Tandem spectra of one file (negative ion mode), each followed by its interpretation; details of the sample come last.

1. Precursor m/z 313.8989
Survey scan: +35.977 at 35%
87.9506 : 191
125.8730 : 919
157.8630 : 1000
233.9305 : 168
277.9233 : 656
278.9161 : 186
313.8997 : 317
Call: Likely inorganic or metal-containing ion. tR 5.4 min. Energy setting: 57.

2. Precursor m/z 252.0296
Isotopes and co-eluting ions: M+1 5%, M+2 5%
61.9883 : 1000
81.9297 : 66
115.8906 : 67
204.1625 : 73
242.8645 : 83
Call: Tentative formulas, best first: C6H10N3O6S- 0.40. tR 5.4 min. Energy setting: 57.

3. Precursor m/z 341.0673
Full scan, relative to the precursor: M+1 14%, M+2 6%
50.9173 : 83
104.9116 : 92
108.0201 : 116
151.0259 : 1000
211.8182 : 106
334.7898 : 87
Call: Unassigned. tR 5.5 min. Energy setting: 57.

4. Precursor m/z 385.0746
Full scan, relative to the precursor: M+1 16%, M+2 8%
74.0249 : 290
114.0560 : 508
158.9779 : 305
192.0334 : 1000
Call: Tentative composition C12H21N2O8S2-. tR 5.7 min. Energy setting: 57.
Peak assignments: 74.0249 C2H4NO2- | 114.0560 C5H8NO2- | 192.0334 C6H10NO4S-

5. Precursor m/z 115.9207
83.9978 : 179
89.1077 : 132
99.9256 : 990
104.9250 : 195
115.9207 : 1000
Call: Likely inorganic or metal-containing ion. tR 5.9 min. Energy setting: 57.

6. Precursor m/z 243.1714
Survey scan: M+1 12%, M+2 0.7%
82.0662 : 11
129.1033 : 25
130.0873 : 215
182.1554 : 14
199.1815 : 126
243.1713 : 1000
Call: Likely formula C12H24N2O3 ([M-H]-, ion C12H23N2O3-). Likely class: Carboxylic acids and derivatives. tR 6.1 min. Energy setting: 57.
Peak assignments: 82.0662 C5H8N- | 129.1033 C6H13N2O- | 130.0873 C6H12NO2- | 182.1554 C11H20NO- (CH3NO2 lost) | 199.1815 C11H23N2O- (CO2 lost) | 243.1713 precursor
Candidates for C12H24N2O3 [M-H]-, with the chance of each: Leucylleucine, CC(C)CC(N)C(=O)NC(CC(C)C)C(=O)O (0.30) | H-Leu-Ile-OH, CCC(C)C(NC(=O)C(N)CC(C)C)C(=O)O (0.13) | H-Ile-Leu-OH, CCC(C)C(N)C(=O)NC(CC(C)C)C(=O)O (0.05) | Isoleucylisoleucine, CCC(C)C(N)C(=O)NC(C(=O)O)C(C)CC (0.04) | something else (0.48)

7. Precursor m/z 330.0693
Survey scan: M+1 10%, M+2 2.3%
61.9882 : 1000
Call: Unassigned. tR 6.3 min. Energy setting: 57.

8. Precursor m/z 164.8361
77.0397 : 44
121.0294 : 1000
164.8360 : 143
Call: Likely inorganic or metal-containing ion. This scan alone may not settle the call. The spectrum may be mixed. tR 6.4 min. Energy setting: 57.

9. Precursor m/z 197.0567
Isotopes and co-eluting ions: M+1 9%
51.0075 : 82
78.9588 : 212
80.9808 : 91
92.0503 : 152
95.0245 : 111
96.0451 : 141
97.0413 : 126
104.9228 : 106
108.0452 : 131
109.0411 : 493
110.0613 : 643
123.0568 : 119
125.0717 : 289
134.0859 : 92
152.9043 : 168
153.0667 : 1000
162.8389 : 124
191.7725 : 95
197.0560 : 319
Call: Likely formula C8H10N2O4 ([M-H]-, ion C8H9N2O4-). tR 6.4 min. Energy setting: 57.
Peak assignments: 92.0503 C6H6N- | 95.0245 C4H3N2O- | 96.0451 C5H6NO- | 97.0413 C4H5N2O- | 108.0452 C6H6NO- (C2H3NO3 lost) | 109.0411 C5H5N2O- (C3H4O3 lost) | 110.0613 C6H8NO- (C2HNO3 lost) | 123.0568 C6H7N2O- (C2H2O3 lost) | 125.0717 C6H9N2O- (C2O3 lost) | 153.0667 C7H9N2O2- (CO2 lost) | 197.0560 precursor
Candidates for C8H10N2O4 [M-H]-, with the chance of each: O=C(O)C1CCC2C(=O)NCC(=O)N12 (0.11) | Clavaminic acid, NCC=C1OC2CC(=O)N2C1C(=O)O (0.09) | 2,6-diisocyanatohexanoic acid, O=C=NCCCCC(N=C=O)C(=O)O (0.08) | something else (0.72)

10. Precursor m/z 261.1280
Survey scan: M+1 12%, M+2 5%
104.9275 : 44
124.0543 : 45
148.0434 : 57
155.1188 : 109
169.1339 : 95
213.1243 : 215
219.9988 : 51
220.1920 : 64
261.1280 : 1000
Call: [M-H]- of C11H22N2O3S; a weak lead is Leu-met, CSCCC(NC(=O)C(N)CC(C)C)C(=O)O or something close to it. Likely class: Carboxylic acids and derivatives. tR 6.6 min. Energy setting: 57.
Peak assignments: 148.0434 C5H10NO2S- | 155.1188 C8H15N2O- | 169.1339 C9H17N2O- (C2H4O2S lost) | 213.1243 C10H17N2O3- (CH4S lost) | 261.1280 precursor
Candidates for C11H22N2O3S [M-H]-, with the chance of each: H-Ile-Met-OH, CCC(C)C(N)C(=O)NC(CCSC)C(=O)O (0.18) | Leu-met, CSCCC(NC(=O)C(N)CC(C)C)C(=O)O (0.18) | something else (0.64)

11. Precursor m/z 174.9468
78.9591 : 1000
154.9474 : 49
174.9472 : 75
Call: Likely inorganic or metal-containing ion. The spectrum may be mixed. tR 6.7 min. Energy setting: 57.

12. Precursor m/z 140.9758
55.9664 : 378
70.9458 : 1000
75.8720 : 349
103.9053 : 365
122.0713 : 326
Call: Likely inorganic or metal-containing ion. tR 6.7 min. Energy setting: 57.

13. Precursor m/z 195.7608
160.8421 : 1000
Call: Likely inorganic or metal-containing ion. The spectrum may be mixed. tR 7.0 min. Energy setting: 57.

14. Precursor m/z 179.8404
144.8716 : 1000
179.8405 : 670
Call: Likely inorganic or metal-containing ion. tR 7.1 min. Energy setting: 57.

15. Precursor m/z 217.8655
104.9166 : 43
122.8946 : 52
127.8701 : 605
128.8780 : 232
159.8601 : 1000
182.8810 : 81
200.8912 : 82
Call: Likely inorganic or metal-containing ion. tR 7.1 min. Energy setting: 57.

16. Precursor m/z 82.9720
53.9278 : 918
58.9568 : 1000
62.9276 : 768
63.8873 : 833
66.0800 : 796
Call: Likely inorganic or metal-containing ion. tR 7.2 min. Energy setting: 57.

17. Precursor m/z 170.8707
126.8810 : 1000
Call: Likely inorganic or metal-containing ion. tR 7.3 min. Energy setting: 57.

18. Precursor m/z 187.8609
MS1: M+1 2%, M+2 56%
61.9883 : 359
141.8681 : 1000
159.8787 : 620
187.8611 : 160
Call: Likely inorganic or metal-containing ion. tR 7.3 min. Energy setting: 57.

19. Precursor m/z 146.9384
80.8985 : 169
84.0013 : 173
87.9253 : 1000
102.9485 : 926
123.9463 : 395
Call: Probably not a sample metabolite as such: iron adduct ion, FeC2H3O4-. tR 7.4 min. Energy setting: 57.

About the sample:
Source: Homo sapiens
Mass spectrometer: Thermo Q Exactive HF hybrid Orbitrap
Preparation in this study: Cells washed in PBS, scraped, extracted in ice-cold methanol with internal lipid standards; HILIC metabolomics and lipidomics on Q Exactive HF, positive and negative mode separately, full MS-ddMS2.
Treatment: mock infection (DMEM only)
Material: A549 cells
Time: 4 days
Strain: A549
This injection: genotype: Human
Project: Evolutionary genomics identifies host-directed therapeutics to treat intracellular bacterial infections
